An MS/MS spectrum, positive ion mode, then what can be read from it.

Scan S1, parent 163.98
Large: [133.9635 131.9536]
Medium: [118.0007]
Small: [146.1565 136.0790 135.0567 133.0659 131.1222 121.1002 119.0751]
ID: Likely iron adduct ion: FeC6H6NO+. This scan alone may not settle the call. (p = 0.89). Elutes at 9.3 min.

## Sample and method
Sample origin: Homo sapiens
Acquired on: LTQ Orbitrap Velos (Thermo Scientific)
Study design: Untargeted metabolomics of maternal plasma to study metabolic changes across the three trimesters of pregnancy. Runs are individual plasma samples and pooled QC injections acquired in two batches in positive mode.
Sample: material: maternal plasma
Data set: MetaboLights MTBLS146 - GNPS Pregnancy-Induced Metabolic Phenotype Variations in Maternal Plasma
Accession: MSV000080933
